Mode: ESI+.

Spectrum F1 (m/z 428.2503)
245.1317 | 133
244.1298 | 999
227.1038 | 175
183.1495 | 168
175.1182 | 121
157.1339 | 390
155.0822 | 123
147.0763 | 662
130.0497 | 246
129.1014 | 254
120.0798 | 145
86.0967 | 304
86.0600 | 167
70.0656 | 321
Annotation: Ion C19H34N5O6+, likely [M+H]+ of C19H33N5O6; structure open. Class: Polypeptides. A better scan would help confirm this. Retention time: 71 s.
Peak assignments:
  m/z 244.1298 C10H18N3O4+
  m/z 227.1038 C10H15N2O4+
  m/z 183.1495 C10H19N2O+
  m/z 175.1182 C6H15N4O2+
  m/z 157.1339 C8H17N2O+
  m/z 155.0822 C7H11N2O2+
  m/z 147.0763 C5H11N2O3+
  m/z 130.0497 C5H8NO3+
  m/z 120.0798 C8H10N+
  m/z 86.0967 C5H12N+
  m/z 86.0600 C4H8NO+
  m/z 70.0656 C4H8N+
Possible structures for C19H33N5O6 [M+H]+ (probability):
  CCC(C)C(NC(=O)C(C)N)C(=O)N1CCCC1C(=O)NC(CCC(N)=O)C(=O)O (in silico), p=11%
  CC(C)CC(NC(=O)C(C)N)C(=O)N1CCCC1C(=O)NC(CCC(N)=O)C(=O)O (in silico), p=7%
  something else, p=82%

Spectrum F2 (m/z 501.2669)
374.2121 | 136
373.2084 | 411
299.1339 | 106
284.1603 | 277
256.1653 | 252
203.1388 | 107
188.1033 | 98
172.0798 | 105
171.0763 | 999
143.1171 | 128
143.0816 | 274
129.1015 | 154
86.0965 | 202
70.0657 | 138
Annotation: Ion C21H37N6O8+, likely [M+H]+ of C21H36N6O8; structure open. Retention time: 72 s.
Peak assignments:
  m/z 373.2084 C16H29N4O6+
  m/z 299.1339 C12H19N4O5+
  m/z 284.1603 C13H22N3O4+
  m/z 256.1653 C12H22N3O3+
  m/z 203.1388 C9H19N2O3+
  m/z 188.1033 C7H14N3O3+
  m/z 171.0763 C7H11N2O3+
  m/z 143.1171 C7H15N2O+
  m/z 143.0816 C6H11N2O2+
  m/z 86.0965 C5H12N+
  m/z 70.0657 C4H8N+
Possible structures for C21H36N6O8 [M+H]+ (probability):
  CCC(C)C(NC(=O)CNC(=O)C1CC(O)CN1C(=O)C(C)NC(=O)CN)C(=O)NC(C)C(=O)O (in silico), p=11%
  something else, p=89%

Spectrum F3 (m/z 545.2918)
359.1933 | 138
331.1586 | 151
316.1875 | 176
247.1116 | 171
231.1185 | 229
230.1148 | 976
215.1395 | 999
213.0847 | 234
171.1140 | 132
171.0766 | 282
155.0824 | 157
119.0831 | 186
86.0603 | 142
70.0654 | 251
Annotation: Ion C23H41N6O9+, likely [M+H]+ of C23H40N6O9; structure open. Class: Carboxylic acids and derivatives. A better scan would help confirm this. Retention time: 73 s.
Peak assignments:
  m/z 359.1933 C15H27N4O6+
  m/z 316.1875 C14H26N3O5+
  m/z 247.1116 C18H15O+
  m/z 215.1395 C10H19N2O3+
  m/z 171.0766 C7H11N2O3+
  m/z 155.0824 C7H11N2O2+
  m/z 86.0603 C4H8NO+
  m/z 70.0654 C4H8N+
Possible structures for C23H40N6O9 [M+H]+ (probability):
  CC(C)C(NC(=O)C1CCCN1C(=O)C(NC(=O)C(CCC(N)=O)NC(=O)C(N)C(C)O)C(C)O)C(=O)O (in silico), p=18%
  something else, p=82%

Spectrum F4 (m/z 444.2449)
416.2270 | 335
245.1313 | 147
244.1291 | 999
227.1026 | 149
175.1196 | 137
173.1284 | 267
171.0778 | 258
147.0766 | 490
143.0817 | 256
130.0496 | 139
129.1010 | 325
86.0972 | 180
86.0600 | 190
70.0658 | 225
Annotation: Ion C19H34N5O7+, likely [M+H]+ of C19H33N5O7; structure open. Retention time: 76 s.
Peak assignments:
  m/z 416.2270 C18H32N4O7+•
  m/z 244.1291 C10H18N3O4+
  m/z 227.1026 C10H15N2O4+
  m/z 175.1196 C6H15N4O2+
  m/z 173.1284 C8H17N2O2+
  m/z 171.0778 C10H9N3+•
  m/z 147.0766 C5H11N2O3+
  m/z 143.0817 C6H11N2O2+
  m/z 130.0496 C5H8NO3+
  m/z 86.0972 C5H12N+
  m/z 86.0600 C4H8NO+
  m/z 70.0658 C4H8N+

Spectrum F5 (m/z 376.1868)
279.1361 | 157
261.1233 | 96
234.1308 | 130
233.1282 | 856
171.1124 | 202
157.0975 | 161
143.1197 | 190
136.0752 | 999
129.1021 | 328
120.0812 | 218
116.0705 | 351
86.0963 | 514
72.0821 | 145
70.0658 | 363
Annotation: [M+H]+ of C19H25N3O5; a weak lead is Pro-Tyr-Pro, O=C(NC(Cc1ccc(O)cc1)C(=O)N1CCCC1C(=O)O)C1CCCN1 or something close to it. A better scan would help confirm this. Retention time: 76 s.
Peak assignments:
  m/z 279.1361 C17H17N3O+•
  m/z 261.1233 C14H17N2O3+
  m/z 233.1282 C13H17N2O2+
  m/z 171.1124 C8H15N2O2+
  m/z 157.0975 C7H13N2O2+
  m/z 136.0752 C8H10NO+
  m/z 120.0812 C8H10N+
  m/z 116.0705 C5H10NO2+
  m/z 86.0963 C5H12N+
  m/z 70.0658 C4H8N+
Possible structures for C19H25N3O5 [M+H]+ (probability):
  Pro-Tyr-Pro, O=C(NC(Cc1ccc(O)cc1)C(=O)N1CCCC1C(=O)O)C1CCCN1, p=23%
  Tyr-Pro-Pro, NC(Cc1ccc(O)cc1)C(=O)N1CCCC1C(=O)N1CCCC1C(=O)O, p=3%
  something else, p=74%

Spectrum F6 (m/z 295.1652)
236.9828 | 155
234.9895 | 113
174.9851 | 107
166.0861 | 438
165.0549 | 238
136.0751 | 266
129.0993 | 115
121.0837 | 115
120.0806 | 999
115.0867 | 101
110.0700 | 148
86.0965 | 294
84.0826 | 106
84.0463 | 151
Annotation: [M+H]+ of C15H22N2O4; a weak lead is H-Leu-Tyr-OH, CC(C)CC(N)C(=O)NC(Cc1ccc(O)cc1)C(=O)O or something close to it. Class: Carboxylic acids and derivatives. Retention time: 78 s.
Peak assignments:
  m/z 166.0861 C9H12NO2+
  m/z 165.0549 C9H9O3+
  m/z 136.0751 C8H10NO+
  m/z 120.0806 C8H10N+
  m/z 115.0867 C5H11N2O+
  m/z 86.0965 C5H12N+
Possible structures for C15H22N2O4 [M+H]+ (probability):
  H-Leu-Tyr-OH, CC(C)CC(N)C(=O)NC(Cc1ccc(O)cc1)C(=O)O, p=8%
  2-(6-aminohexanoylamino)-3-(4-hydroxyphenyl)propanoic acid, NCCCCCC(=O)NC(Cc1ccc(O)cc1)C(=O)O, p=3%
  something else, p=89%

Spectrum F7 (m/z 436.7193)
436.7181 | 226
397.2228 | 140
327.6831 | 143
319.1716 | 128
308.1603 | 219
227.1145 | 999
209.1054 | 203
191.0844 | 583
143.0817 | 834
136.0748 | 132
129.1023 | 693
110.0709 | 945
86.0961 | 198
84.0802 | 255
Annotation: By mass alone: 86.0961 C5H12N+, 84.0802 C5H10N+. Possible markers: 86.0961 (leucine or isoleucine immonium), 84.0802 (lysine or pipecolate immonium). Retention time: 78 s.

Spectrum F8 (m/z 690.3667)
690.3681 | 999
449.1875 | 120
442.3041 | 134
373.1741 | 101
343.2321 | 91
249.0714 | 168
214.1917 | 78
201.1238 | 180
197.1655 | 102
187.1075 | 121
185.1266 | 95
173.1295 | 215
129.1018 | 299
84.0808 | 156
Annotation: Ion C29H52N7O12+, likely [M+H]+ of C29H51N7O12; structure open. A better scan would help confirm this. Retention time: 80 s.
Peak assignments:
  m/z 690.3681 C29H52N7O12+ precursor
  m/z 449.1875 C17H29N4O10+
  m/z 214.1917 C11H24N3O+
  m/z 201.1238 C9H17N2O3+
  m/z 197.1655 C11H21N2O+
  m/z 187.1075 C8H15N2O3+
  m/z 173.1295 C8H17N2O2+
  m/z 84.0808 C5H10N+

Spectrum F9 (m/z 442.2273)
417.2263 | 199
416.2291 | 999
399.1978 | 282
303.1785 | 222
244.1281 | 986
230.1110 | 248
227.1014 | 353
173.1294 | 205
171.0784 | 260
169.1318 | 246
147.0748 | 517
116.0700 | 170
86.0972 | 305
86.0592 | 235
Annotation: By mass alone: 116.0700 C5H10NO2+, 86.0972 C5H12N+, 86.0592 C4H8NO+. Possible markers: 86.0972 (leucine or isoleucine immonium). Retention time: 80 s.

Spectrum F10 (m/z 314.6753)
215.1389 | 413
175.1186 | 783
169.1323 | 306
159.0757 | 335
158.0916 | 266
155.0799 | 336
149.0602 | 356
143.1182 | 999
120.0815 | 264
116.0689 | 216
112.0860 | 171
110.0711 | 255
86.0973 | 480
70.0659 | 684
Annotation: By mass alone: 86.0973 C5H12N+, 70.0659 C4H8N+. Possible markers: 86.0973 (leucine or isoleucine immonium), 70.0659 (proline immonium). Retention time: 81 s.

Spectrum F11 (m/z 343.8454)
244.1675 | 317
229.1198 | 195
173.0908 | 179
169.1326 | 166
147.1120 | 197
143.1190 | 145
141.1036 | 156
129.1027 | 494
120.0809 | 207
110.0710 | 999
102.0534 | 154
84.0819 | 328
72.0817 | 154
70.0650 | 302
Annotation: By mass alone: 143.1190 C7H15N2O+, 120.0809 C8H10N+, 84.0819 C5H10N+, 72.0817 C4H10N+, 70.0650 C4H8N+. Possible markers: 120.0809 (phenylalanine immonium), 84.0819 (lysine or pipecolate immonium), 70.0650 (proline immonium). Retention time: 82 s.

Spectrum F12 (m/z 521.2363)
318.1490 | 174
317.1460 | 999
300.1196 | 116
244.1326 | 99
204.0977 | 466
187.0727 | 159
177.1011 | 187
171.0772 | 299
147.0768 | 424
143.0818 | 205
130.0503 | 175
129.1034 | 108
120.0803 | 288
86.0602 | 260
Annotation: Ion C23H33N6O8+, likely [M+H]+ of C23H32N6O8; structure open. Retention time: 83 s.
Peak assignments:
  m/z 317.1460 C12H21N4O6+
  m/z 300.1196 C12H18N3O6+
  m/z 244.1326 C15H18NO2+
  m/z 204.0977 C7H14N3O4+
  m/z 187.0727 C8H7N6+
  m/z 177.1011 C10H13N2O+
  m/z 171.0772 C7H11N2O3+
  m/z 147.0768 C5H11N2O3+
  m/z 143.0818 C6H11N2O2+
  m/z 130.0503 C5H8NO3+
  m/z 120.0803 C8H10N+
  m/z 86.0602 C4H8NO+
Possible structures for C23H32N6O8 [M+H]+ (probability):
  NCC(=O)NC(Cc1ccccc1)C(=O)N1CC(O)CC1C(=O)NCC(=O)NC(CCC(N)=O)C(=O)O (in silico), p=21%
  something else, p=79%

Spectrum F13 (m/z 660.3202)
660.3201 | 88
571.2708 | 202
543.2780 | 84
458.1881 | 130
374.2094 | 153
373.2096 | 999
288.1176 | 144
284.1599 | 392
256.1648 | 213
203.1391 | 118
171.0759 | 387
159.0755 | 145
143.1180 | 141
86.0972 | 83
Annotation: Ion formula probably C27H46N7O12+. Retention time: 85 s.
Peak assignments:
  m/z 660.3201 C27H46N7O12+ precursor
  m/z 571.2708 C24H39N6O10+
  m/z 543.2780 C23H39N6O9+
  m/z 458.1881 C18H28N5O9+
  m/z 288.1176 C11H18N3O6+
  m/z 256.1648 C12H22N3O3+
  m/z 203.1391 C9H19N2O3+
  m/z 171.0759 C7H11N2O3+
  m/z 159.0755 C6H11N2O3+
  m/z 143.1180 C7H15N2O+
  m/z 86.0972 C5H12N+

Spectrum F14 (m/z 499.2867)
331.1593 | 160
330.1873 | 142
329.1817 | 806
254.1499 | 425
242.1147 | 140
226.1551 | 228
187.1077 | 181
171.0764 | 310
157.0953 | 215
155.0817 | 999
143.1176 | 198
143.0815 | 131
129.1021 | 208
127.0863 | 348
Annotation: Ion formula probably C22H39N6O7+. Retention time: 85 s.
Peak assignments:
  m/z 331.1593 C13H23N4O6+
  m/z 329.1817 C14H25N4O5+
  m/z 254.1499 C12H20N3O3+
  m/z 226.1551 C11H20N3O2+
  m/z 187.1077 C8H15N2O3+
  m/z 171.0764 C7H11N2O3+
  m/z 155.0817 C7H11N2O2+
  m/z 143.1176 C7H15N2O+
  m/z 143.0815 C6H11N2O2+
  m/z 127.0863 C6H11N2O+

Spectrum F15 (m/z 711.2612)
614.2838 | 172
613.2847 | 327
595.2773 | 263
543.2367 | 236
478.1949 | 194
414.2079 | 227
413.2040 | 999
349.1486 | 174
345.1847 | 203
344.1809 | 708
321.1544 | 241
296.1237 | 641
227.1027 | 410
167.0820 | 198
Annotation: Neutral losses: H3PO4 to 613.2847. Retention time: 89 s.

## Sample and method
Organism: Akkermansia muciniphila
Instrument: impact HD
Material: bacterial culture
Treatment: no compound mix (control)
Medium: diluted BHI
Setting: anaerobic
Extract: methanol-water (1:1)
Strain: ATCC BAA-835
Time: 48 h
Data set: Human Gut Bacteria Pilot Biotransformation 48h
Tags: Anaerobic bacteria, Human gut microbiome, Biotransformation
